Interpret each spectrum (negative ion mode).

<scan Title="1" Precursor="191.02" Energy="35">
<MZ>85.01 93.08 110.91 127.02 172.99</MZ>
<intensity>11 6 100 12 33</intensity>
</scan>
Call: Best ion formula, uncertain: C6H7O7-. A better scan would help confirm this. The spectrum may be mixed. RT 1042 s.

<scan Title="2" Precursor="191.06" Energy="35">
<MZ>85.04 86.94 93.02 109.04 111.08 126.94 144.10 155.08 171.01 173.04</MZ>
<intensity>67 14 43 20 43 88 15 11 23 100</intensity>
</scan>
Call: The ion is C7H11O6-. A better scan would help confirm this. RT 860 s.

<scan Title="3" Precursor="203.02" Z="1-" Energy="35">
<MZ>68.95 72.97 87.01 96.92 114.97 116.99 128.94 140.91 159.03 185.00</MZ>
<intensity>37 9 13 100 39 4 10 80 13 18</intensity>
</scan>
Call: Best ion formula, uncertain: C7H7O7-. This spectrum alone may not be enough to confirm it. RT 878 s.

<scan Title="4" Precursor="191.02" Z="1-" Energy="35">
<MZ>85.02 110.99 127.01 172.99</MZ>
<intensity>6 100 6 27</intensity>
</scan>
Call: Best ion formula, uncertain: C6H7O7-. A better scan would help confirm this. The spectrum may be mixed. RT 1013 s.

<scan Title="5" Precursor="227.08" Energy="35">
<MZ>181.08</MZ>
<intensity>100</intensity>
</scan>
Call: Best ion formula, uncertain: C7H15O8-. This ion alone may not settle the call. The spectrum may be mixed. RT 1084 s.

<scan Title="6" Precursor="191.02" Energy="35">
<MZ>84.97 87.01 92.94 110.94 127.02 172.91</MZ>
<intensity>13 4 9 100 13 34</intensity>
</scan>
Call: Best ion formula, uncertain: C6H7O7-. A better scan would help confirm this. The spectrum may be mixed. RT 1065 s.

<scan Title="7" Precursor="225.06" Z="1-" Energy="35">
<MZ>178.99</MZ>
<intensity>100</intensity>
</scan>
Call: The ion is C7H13O8-. A better scan would help confirm this. RT 1056 s.

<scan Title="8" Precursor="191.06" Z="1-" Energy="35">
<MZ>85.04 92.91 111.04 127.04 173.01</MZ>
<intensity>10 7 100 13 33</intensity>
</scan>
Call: Best ion formula, uncertain: C7H11O6-. A better scan would help confirm this. The spectrum may be mixed. RT 1054 s.

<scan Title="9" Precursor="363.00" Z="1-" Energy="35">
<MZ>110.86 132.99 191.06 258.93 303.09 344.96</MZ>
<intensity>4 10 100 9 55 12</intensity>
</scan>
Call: Likely inorganic or metal-containing ion. A better scan would help confirm this. RT 1028 s.

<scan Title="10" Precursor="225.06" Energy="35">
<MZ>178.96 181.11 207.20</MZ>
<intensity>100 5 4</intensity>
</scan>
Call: Best ion formula, uncertain: C7H13O8-. A better scan would help confirm this. RT 1083 s.

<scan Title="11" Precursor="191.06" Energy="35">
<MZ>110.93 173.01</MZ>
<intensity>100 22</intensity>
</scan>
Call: Best ion formula, uncertain: C7H11O6-. A better scan would help confirm this. The spectrum may be mixed. RT 921 s.

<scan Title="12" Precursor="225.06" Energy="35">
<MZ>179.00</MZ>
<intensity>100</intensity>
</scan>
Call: Best ion formula, uncertain: C7H13O8-. A better scan would help confirm this. RT 974 s.

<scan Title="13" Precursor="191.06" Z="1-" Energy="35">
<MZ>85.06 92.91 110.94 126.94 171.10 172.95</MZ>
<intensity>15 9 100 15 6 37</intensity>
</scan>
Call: Best ion formula, uncertain: C7H11O6-. A better scan would help confirm this. The spectrum may be mixed. RT 1080 s.

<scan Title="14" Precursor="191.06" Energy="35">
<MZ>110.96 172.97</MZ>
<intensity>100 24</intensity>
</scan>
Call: Best ion formula, uncertain: C7H11O6-. A better scan would help confirm this. The spectrum may be mixed. RT 970 s.

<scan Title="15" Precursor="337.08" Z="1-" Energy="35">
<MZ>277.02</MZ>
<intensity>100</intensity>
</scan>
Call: Best ion formula, uncertain: C12H17O11-. A better scan would help confirm this. RT 842 s.

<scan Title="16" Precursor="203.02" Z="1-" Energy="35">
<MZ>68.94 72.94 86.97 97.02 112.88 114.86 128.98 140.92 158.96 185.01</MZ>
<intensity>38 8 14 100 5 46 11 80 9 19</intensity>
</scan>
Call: Best ion formula, uncertain: C7H7O7-. This spectrum alone may not be enough to confirm it. The spectrum may be mixed. RT 856 s.

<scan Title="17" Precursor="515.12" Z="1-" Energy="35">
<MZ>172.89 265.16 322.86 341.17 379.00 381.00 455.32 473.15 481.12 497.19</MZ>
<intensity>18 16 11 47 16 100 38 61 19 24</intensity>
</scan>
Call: Best ion formula, uncertain: C18H27O17-. This ion alone may not settle the call. RT 897 s.

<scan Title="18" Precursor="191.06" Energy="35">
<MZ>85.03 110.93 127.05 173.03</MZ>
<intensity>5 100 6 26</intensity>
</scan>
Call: Best ion formula, uncertain: C7H11O6-. A better scan would help confirm this. The spectrum may be mixed. RT 998 s.

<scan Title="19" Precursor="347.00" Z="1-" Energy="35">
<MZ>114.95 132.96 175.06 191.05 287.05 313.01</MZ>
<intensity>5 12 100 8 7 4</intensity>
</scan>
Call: Likely inorganic or metal-containing ion. A better scan would help confirm this. RT 1084 s.

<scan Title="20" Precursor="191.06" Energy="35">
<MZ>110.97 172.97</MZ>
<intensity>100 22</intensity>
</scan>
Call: Best ion formula, uncertain: C7H11O6-. A better scan would help confirm this. The spectrum may be mixed. RT 944 s.

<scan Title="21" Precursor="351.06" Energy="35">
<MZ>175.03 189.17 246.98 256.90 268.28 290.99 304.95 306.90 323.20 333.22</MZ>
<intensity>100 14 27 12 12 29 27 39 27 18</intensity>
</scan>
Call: The ion is C12H15O12-. This ion alone may not settle the call. RT 1099 s.

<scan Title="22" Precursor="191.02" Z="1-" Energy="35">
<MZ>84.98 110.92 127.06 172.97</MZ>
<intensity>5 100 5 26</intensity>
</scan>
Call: Best ion formula, uncertain: C6H7O7-. A better scan would help confirm this. The spectrum may be mixed. RT 910 s.

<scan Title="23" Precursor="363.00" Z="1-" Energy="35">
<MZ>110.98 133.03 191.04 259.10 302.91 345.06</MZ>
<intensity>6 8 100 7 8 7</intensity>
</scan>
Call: Likely inorganic or metal-containing ion. A better scan would help confirm this. RT 973 s.

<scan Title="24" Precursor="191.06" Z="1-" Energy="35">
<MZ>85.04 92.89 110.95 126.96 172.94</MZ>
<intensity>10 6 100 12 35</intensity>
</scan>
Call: Best ion formula, uncertain: C7H11O6-. A better scan would help confirm this. The spectrum may be mixed. RT 1030 s.

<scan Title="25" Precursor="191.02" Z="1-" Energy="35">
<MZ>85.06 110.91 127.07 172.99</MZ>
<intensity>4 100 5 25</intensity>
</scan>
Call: Best ion formula, uncertain: C6H7O7-. A better scan would help confirm this. The spectrum may be mixed. RT 984 s.

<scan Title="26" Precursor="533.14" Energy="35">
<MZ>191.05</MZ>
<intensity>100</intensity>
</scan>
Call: Best ion formula, uncertain: C18H29O18-. A better scan would help confirm this. The spectrum may be mixed. RT 903 s.

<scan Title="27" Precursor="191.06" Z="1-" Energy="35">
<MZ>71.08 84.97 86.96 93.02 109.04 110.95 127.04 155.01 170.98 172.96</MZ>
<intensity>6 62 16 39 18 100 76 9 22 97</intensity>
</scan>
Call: Best ion formula, uncertain: C7H11O6-. A better scan would help confirm this. The spectrum may be mixed. RT 892 s.

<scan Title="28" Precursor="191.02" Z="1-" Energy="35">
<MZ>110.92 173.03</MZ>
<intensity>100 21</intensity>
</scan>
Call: Best ion formula, uncertain: C6H7O7-. A better scan would help confirm this. The spectrum may be mixed. RT 930 s.

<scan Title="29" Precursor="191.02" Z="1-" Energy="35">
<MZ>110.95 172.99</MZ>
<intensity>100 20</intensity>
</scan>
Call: Best ion formula, uncertain: C6H7O7-. A better scan would help confirm this. The spectrum may be mixed. RT 957 s.

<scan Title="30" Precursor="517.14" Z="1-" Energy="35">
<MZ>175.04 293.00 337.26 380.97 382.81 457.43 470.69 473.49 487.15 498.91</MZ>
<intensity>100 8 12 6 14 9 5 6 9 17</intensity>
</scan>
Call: Best ion formula, uncertain: C18H29O17-. A better scan would help confirm this. RT 1065 s.

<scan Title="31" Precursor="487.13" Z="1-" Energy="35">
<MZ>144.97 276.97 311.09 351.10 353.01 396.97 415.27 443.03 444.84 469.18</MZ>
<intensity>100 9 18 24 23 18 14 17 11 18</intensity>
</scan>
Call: Best ion formula, uncertain: C17H27O16-. This ion alone may not settle the call. RT 899 s.

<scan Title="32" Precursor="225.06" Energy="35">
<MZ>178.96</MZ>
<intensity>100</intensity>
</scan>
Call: The ion is C7H13O8-. A better scan would help confirm this. RT 1001 s.

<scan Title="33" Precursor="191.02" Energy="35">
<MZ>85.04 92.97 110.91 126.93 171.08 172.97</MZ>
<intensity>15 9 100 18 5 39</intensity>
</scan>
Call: Best ion formula, uncertain: C6H7O7-. A better scan would help confirm this. The spectrum may be mixed. RT 1093 s.

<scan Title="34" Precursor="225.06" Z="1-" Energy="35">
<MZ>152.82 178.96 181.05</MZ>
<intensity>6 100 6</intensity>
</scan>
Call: The ion is C7H13O8-. A better scan would help confirm this. RT 1033 s.

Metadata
Listed for the study as a whole: Petroselinum crispum, blank sample
Instrument: LTQ-FT (Thermo Fisher Scientific)
Run details: tissue: shoot; organism: Petroselinum crispum; cultivar: Paramount; treatment: greenhouse grown, 15N labeled
Title: LC-MS analysis of parsley
Repository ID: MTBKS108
